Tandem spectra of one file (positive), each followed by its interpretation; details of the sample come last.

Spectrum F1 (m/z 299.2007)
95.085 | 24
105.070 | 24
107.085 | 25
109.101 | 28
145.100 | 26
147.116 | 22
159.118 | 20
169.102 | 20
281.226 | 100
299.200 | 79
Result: Peaks explained: 145.100 C11H13+, 109.101 C8H13+. Tentative composition C20H27O2+. Elutes at 4.5 min.

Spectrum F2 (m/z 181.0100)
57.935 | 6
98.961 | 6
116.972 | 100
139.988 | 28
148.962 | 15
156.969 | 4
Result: Likely inorganic or metal-containing ion. Elutes at 7.5 min.

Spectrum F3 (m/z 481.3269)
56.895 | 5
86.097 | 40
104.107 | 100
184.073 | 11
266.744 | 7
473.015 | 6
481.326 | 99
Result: Small ions: 104.107 C5H14NO+, 86.097 C5H12N+. Commonly read as 104.107 (choline), though other structures fit. Tentative formulas, best first: C26H45N2O6+, score 0.35. Elutes at 6.5 min.

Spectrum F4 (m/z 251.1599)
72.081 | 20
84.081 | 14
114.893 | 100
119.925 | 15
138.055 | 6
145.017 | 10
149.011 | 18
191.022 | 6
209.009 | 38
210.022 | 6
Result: Ion formula C10H23N2O5+; adduct and structure open. This scan alone may not settle the call. Much of the strong signal is not assigned to this ion. Elutes at 0.2 min.

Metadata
Organism: Rattus norvegicus
Mass spectrometer: Q Exactive
Preparation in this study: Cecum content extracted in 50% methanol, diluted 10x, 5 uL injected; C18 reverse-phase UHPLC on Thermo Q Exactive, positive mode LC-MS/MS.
Setting: site MI
Method: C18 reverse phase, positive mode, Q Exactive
Extract: 50% MeOH
Material: cecum
Study: CMI - SEED - Cecum Metabolomics
Tags: rat, cecum, SEED, CMI
